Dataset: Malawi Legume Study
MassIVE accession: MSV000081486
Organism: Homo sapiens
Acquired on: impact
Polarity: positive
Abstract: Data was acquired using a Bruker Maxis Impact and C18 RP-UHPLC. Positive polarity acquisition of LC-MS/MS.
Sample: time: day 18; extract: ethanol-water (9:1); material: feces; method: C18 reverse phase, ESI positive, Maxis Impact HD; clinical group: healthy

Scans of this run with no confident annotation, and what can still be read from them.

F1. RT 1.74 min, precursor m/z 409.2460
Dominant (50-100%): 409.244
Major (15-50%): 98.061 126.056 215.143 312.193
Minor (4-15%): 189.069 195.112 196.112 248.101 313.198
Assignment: Ion C20H33N4O5+, likely [M+H]+ of C20H32N4O5; structure open. A better scan would help confirm this. (p = 0.81).
Ranked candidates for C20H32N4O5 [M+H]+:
- CC(C)C(NC(=O)C1CCCN1C(=O)C1CCCN1C(=O)C1CCCN1)C(=O)O (in silico): 0.19
- other: 0.81
Peak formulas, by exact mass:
- 98.061 C5H8NO+
- 126.056 C6H8NO2+
- 189.069 C15H9+
- 195.112 C10H15N2O2+
- 196.112 C14H14N+
- 215.143 C15H19O+ (C5H14N4O4 lost)
- 312.193 C15H26N3O4+ (C5H7NO lost)
- 409.244 C20H33N4O5+ precursor

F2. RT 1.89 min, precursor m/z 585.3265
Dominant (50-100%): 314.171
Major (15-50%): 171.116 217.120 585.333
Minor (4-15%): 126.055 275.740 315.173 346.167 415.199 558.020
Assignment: Ion C26H45N6O9+, likely [M+H]+ of C26H44N6O9; structure open. Class: Polypeptides. A better scan would help confirm this. (p = 0.90).
Ranked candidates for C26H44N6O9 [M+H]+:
- CC(N)C(=O)NC(C(=O)NC(C(=O)N1CCCC1C(=O)N1CCCC1C(=O)NC(C(=O)O)C(C)O)C(C)O)C(C)C (in silico): 0.12
- other: 0.88
Peak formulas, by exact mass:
- 126.055 C6H8NO2+
- 171.116 C13H15+
- 314.171 C14H24N3O5+
- 346.167 C19H24NO5+

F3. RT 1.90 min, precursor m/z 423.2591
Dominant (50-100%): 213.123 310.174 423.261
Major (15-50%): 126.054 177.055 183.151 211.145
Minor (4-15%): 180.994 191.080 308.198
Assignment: Ion C21H35N4O5+, likely [M+H]+ of C21H34N4O5; structure open. Class: Polypeptides. A better scan would help confirm this. (p = 0.92).
Ranked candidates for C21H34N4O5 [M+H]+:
- CC(C)CC(N)C(=O)N1CCCC1C(=O)N1CCCC1C(=O)N1CCCC1C(=O)O (in silico): 0.09
- CCC(C)C(N)C(=O)N1CCCC1C(=O)N1CCCC1C(=O)N1CCCC1C(=O)O (in silico): 0.08
- other: 0.83
Peak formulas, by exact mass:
- 126.054 C6H8NO2+
- 177.055 C10H9O3+
- 211.145 C11H19N2O2+
- 213.123 C10H17N2O3+
- 310.174 C15H24N3O4+ (C6H11NO lost)
- 423.261 C21H35N4O5+ precursor

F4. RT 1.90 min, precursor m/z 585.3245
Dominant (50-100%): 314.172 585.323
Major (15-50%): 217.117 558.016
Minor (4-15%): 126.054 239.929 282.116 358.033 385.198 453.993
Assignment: Ion C26H45N6O9+, likely [M+H]+ of C26H44N6O9; structure open. Class: Polypeptides. A better scan would help confirm this. (p = 0.91).
Ranked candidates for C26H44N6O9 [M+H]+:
- CC(N)C(=O)NC(C(=O)NC(C(=O)N1CCCC1C(=O)N1CCCC1C(=O)NC(C(=O)O)C(C)O)C(C)O)C(C)C (in silico): 0.14
- other: 0.86
Peak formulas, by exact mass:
- 126.054 C6H8NO2+
- 585.323 C26H45N6O9+ precursor

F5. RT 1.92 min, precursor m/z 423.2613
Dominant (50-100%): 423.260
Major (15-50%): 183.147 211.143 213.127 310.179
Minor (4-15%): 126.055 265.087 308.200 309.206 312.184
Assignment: Ion C21H35N4O5+, likely [M+H]+ of C21H34N4O5; structure open. Class: Polypeptides. A better scan would help confirm this. (p = 0.93).
Ranked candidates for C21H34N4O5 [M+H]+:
- CC(C)CC(N)C(=O)N1CCCC1C(=O)N1CCCC1C(=O)N1CCCC1C(=O)O (in silico): 0.09
- CCC(C)C(N)C(=O)N1CCCC1C(=O)N1CCCC1C(=O)N1CCCC1C(=O)O (in silico): 0.08
- other: 0.83
Peak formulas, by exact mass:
- 126.055 C6H8NO2+
- 211.143 C11H19N2O2+
- 213.127 C15H17O+
- 310.179 C20H24NO2+ (CH11N3O3 lost)
- 423.260 C21H35N4O5+ precursor

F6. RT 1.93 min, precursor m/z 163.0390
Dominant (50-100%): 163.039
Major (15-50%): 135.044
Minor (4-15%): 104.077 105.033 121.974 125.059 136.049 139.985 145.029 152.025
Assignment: Ion C9H7O3+, likely [M+H]+ of C9H6O3; structure open.

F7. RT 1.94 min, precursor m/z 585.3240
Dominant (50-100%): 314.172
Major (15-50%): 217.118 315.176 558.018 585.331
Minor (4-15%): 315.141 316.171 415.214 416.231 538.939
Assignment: Ion C26H45N6O9+, likely [M+H]+ of C26H44N6O9; structure open. Class: Polypeptides. A better scan would help confirm this. (p = 0.89).
Ranked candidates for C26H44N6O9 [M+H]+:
- CC(N)C(=O)NC(C(=O)NC(C(=O)N1CCCC1C(=O)N1CCCC1C(=O)NC(C(=O)O)C(C)O)C(C)O)C(C)C (in silico): 0.12
- other: 0.88
Peak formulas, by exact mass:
- 314.172 C14H24N3O5+

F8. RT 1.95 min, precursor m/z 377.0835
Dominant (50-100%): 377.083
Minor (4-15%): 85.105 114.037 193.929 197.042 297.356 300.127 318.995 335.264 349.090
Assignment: Best ion formula, uncertain: C16H18NaO9+. A better scan would help confirm this.

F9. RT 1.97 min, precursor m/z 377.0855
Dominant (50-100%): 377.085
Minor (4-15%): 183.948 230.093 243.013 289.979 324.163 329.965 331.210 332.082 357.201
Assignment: Best ion formula, uncertain: C16H18NaO9+. A better scan would help confirm this.

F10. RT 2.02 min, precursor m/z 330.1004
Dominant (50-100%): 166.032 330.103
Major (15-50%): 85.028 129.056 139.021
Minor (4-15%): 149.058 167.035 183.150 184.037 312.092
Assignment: Tentative formulas, best first: C14H20NO6S+ 0.52. If right, neutral C14H19NO6S, [M+H]+. Under C14H20NO6S+: fragments: 312.092 C14H18NO5S+, 166.032 C8H8NOS+, 149.058 C9H9O2+, 139.021 C7H7OS+, 129.056 C6H9O3+, 85.028 C4H5O2+. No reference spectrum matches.

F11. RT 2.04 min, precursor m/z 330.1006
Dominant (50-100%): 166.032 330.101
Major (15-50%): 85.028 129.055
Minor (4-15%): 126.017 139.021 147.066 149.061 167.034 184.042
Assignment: Best ion formula, uncertain: C14H20NO6S+. (p = 0.64).
Peak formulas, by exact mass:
- 85.028 C4H5O2+
- 129.055 C6H9O3+
- 139.021 C7H7OS+ (C7H13NO5 lost)
- 147.066 C6H11O4+ (C8H9NO2S lost)
- 166.032 C8H8NOS+ (C6H12O5 lost)
- 184.042 C8H10NO2S+ (C6H10O4 lost)
- 330.101 C14H20NO6S+ precursor

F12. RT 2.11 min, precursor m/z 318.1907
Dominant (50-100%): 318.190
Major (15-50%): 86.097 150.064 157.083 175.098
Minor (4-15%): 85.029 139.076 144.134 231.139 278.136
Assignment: The ion is C15H28NO6+. A better scan would help confirm this.

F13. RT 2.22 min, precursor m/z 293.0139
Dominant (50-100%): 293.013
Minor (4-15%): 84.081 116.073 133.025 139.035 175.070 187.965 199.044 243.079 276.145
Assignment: Best ion formula, uncertain: C9H10N4NaO2S2+. A better scan would help confirm this.

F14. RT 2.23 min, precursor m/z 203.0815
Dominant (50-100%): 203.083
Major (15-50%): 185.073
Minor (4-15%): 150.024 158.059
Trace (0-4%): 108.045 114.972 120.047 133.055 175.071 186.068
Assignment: The ion is C11H11N2O2+.

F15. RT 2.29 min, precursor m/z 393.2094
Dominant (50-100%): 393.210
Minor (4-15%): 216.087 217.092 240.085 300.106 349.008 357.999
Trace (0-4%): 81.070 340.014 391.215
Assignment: The ion is C16H34NaO9+. This ion alone may not settle the call.

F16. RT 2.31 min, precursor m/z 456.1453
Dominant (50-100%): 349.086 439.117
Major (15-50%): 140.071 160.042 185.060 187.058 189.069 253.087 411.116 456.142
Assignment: Ion C19H26N3O8S+, likely [M+NH4]+ of C19H22N2O8S; structure open. A better scan would help confirm this. (p = 0.72).
Peak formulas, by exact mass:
- 140.071 C7H10NO2+
- 160.042 C6H10NO2S+
- 187.058 C12H11S+
- 349.086 C16H17N2O5S+ (C3H9NO3 lost)
- 439.117 C19H23N2O8S+ (NH3 lost)
- 456.142 C19H26N3O8S+ precursor

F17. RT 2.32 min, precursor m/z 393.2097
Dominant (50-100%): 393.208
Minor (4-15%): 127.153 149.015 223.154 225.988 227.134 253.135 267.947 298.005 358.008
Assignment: The ion is C16H34NaO9+. This ion alone may not settle the call.

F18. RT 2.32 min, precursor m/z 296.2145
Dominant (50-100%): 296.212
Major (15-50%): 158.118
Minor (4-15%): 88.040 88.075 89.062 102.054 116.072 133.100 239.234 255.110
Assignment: Fragments with one fitting formula: 88.075 C4H10NO+, 88.040 C3H6NO2+. Formula: undetermined. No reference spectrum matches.

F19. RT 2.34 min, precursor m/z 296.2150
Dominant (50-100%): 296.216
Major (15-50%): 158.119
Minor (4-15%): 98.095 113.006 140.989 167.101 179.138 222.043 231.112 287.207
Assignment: Formula: undetermined. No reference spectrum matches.

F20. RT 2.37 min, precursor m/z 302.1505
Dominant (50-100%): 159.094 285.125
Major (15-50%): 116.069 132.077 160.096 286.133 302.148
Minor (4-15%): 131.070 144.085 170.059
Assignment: Tentatively trp-pro, NC(Cc1c[nH]c2ccccc12)C(=O)N1CCCC1C(=O)O or a related isomer (C16H19N3O3, [M+H]+).

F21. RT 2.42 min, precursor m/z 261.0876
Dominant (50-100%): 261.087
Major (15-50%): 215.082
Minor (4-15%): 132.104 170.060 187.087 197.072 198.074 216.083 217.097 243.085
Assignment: Ion C13H13N2O4+, likely [M+H]+ of C13H12N2O4; structure open. (p = 0.79).
Peak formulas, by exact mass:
- 170.060 C11H8NO+ (C2H5NO3 lost)
- 187.087 C11H11N2O+ (C2H2O3 lost)
- 215.082 C12H11N2O2+ (CH2O2 lost)
- 217.097 C12H13N2O2+ (CO2 lost)
- 261.087 C13H13N2O4+ precursor

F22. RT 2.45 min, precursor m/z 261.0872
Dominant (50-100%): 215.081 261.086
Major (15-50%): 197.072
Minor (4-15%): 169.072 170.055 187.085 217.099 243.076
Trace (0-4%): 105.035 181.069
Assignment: Ion C13H13N2O4+, likely [M+H]+ of C13H12N2O4; structure open. (p = 0.89).
Ranked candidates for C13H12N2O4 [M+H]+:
- O=C(O)C1CC2=C3CC=CC=C3N=C2C(C(=O)O)N1: 0.12
- 2-[(2-oxo-1H-quinoline-4-carbonyl)amino]propanoic acid, CC(NC(=O)c1cc(=O)[nH]c2ccccc12)C(=O)O: 0.06
- O=C(O)C1CCC2C(=O)Nc3ccccc3C(=O)N12 (in silico): 0.06
- other: 0.76
Peak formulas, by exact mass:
- 187.085 C11H11N2O+ (C2H2O3 lost)
- 197.072 C12H9N2O+ (CH2O2 + H2O lost)
- 215.081 C12H11N2O2+ (CH2O2 lost)
- 217.099 C12H13N2O2+ (CO2 lost)
- 243.076 C13H11N2O3+ (H2O lost)
- 261.086 C13H13N2O4+ precursor

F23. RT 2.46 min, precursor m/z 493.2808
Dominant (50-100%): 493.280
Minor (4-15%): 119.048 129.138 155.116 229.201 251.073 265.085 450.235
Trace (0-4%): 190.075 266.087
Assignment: Tentatively O=C1C2c3cc(ccc3OC2c2ccc(O)cc2)C2CC(O)=NCCCN1CCCCNCCCN2 or a related isomer (C28H36N4O4, [M+H]+). A better scan would help confirm this. (p = 0.51).
Ranked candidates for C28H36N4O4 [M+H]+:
- O=C1C2c3cc(ccc3OC2c2ccc(O)cc2)C2CC(O)=NCCCN1CCCCNCCCN2: 0.34
- O=C1CC2NCCCNCCCCN(CCCN1)C(=O)C1c3c(cccc32)OC1c1ccc(O)cc1: 0.10
- O=C1CC2NCCCNCCCCN(CCCN1)C(=O)C=Cc1ccc(O)c(c1)Oc1ccc2cc1: 0.05
- other: 0.51
Peak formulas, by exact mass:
- 129.138 C7H17N2+
- 229.201 C11H25N4O+
- 265.085 C17H13O3+
- 450.235 C26H32N3O4+ (C2H5N lost)
- 493.280 C28H37N4O4+ precursor

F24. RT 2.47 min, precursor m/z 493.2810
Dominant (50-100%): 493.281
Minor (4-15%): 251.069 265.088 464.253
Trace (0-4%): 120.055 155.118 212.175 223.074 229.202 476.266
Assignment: Tentatively O=C1C2c3cc(ccc3OC2c2ccc(O)cc2)C2CC(O)=NCCCN1CCCCNCCCN2 or a related isomer (C28H36N4O4, [M+H]+). A better scan would help confirm this. (p = 0.51).
Ranked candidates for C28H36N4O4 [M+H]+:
- O=C1C2c3cc(ccc3OC2c2ccc(O)cc2)C2CC(O)=NCCCN1CCCCNCCCN2: 0.38
- O=C1CC2NCCCNCCCCN(CCCN1)C(=O)C1c3c(cccc32)OC1c1ccc(O)cc1: 0.11
- O=C1CC2NCCCNCCCCN(CCCN1)C(=O)C=Cc1ccc(O)c(c1)Oc1ccc2cc1: 0.05
- other: 0.46
Peak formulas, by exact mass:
- 120.055 C6H6N3+
- 155.118 C8H15N2O+
- 212.175 C11H22N3O+
- 229.202 C11H25N4O+
- 251.069 C16H11O3+
- 464.253 C27H34N3O4+ (CH3N lost)
- 493.281 C28H37N4O4+ precursor

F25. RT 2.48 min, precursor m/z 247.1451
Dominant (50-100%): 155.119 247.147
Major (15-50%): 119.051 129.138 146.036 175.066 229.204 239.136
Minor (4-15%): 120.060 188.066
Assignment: Fragments with one fitting formula: 155.119 C8H15N2O+, 129.138 C7H17N2+. Formula: undetermined. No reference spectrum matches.

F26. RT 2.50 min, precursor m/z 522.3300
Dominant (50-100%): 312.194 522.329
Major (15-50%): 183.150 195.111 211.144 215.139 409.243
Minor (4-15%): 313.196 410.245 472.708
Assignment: Ion C26H44N5O6+, likely [M+H]+ of C26H43N5O6; structure open. Class: Polypeptides. A better scan would help confirm this. (p = 0.92).
Ranked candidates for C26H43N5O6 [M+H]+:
- CCC(C)C(N)C(=O)N1CCCC1C(=O)N1CCCC1C(=O)N1CCCC1C(=O)NC(C(=O)O)C(C)C (in silico): 0.08
- CC(C)CC(N)C(=O)N1CCCC1C(=O)N1CCCC1C(=O)N1CCCC1C(=O)NC(C(=O)O)C(C)C (in silico): 0.07
- other: 0.85
Peak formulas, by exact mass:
- 183.150 C10H19N2O+
- 211.144 C11H19N2O2+
- 215.139 C10H19N2O3+
- 409.243 C20H33N4O5+ (C6H11NO lost)
- 522.329 C26H44N5O6+ precursor

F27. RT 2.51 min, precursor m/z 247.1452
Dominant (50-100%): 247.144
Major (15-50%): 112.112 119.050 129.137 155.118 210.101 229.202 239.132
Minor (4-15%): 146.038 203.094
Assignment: Best ion formula, uncertain: C14H19N2O2+. A better scan would help confirm this.

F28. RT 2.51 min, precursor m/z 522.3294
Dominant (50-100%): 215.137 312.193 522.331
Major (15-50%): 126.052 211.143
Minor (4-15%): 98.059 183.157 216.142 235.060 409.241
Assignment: Ion C26H44N5O6+, likely [M+H]+ of C26H43N5O6; structure open. Class: Polypeptides. A better scan would help confirm this. (p = 0.91).
Ranked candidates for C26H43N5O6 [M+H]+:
- CCC(C)C(N)C(=O)N1CCCC1C(=O)N1CCCC1C(=O)N1CCCC1C(=O)NC(C(=O)O)C(C)C (in silico): 0.08
- CC(C)CC(N)C(=O)N1CCCC1C(=O)N1CCCC1C(=O)N1CCCC1C(=O)NC(C(=O)O)C(C)C (in silico): 0.07
- other: 0.85
Peak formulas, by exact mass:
- 312.193 C15H26N3O4+
- 409.241 C20H33N4O5+ (C6H11NO lost)
- 522.331 C26H44N5O6+ precursor

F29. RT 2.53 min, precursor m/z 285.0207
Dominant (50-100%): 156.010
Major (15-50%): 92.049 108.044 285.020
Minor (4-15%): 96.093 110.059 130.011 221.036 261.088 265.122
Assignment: [M+H]+ of C10H9ClN4O2S, probably Sulfachloropyridazine, Nc1ccc(S(=O)(=O)Nc2ccc(Cl)nn2)cc1. Class: Benzene and substituted derivatives. (p = 0.84).
Ranked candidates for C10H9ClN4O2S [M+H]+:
- Sulfachloropyridazine, Nc1ccc(S(=O)(=O)Nc2ccc(Cl)nn2)cc1: 0.84
- Sulfaclozine, Nc1ccc(S(=O)(=O)Nc2cncc(Cl)n2)cc1: 0.04
- other: 0.12
Peak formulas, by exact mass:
- 92.049 C6H6N+ (*c1ccc(N)cc1)
- 108.044 C6H6NO+ (C4H4ClN3OS lost)
- 110.059 C6H8NO+ (C4H2ClN3OS lost)
- 156.010 C6H6NO2S+ (*S(=O)(=O)c1ccc(N)cc1)
- 221.036 C10H9N2O2S+ (HClN2 lost)
- 285.020 C10H10ClN4O2S+ precursor

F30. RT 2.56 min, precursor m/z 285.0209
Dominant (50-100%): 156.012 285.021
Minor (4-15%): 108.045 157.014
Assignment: Tentatively Sulfachloropyridazine, Nc1ccc(S(=O)(=O)Nc2ccc(Cl)nn2)cc1 (C10H9ClN4O2S, [M+H]+). Class: Benzene and substituted derivatives. (p = 0.56).
Ranked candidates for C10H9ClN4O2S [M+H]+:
- Sulfachloropyridazine, Nc1ccc(S(=O)(=O)Nc2ccc(Cl)nn2)cc1: 0.56
- Sulfaclozine, Nc1ccc(S(=O)(=O)Nc2cncc(Cl)n2)cc1: 0.37
- other: 0.07
Peak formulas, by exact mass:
- 108.045 C6H6NO+ (C4H4ClN3OS lost)
- 156.012 C6H6NO2S+ (C4H4ClN3 lost)
- 285.021 C10H10ClN4O2S+ precursor
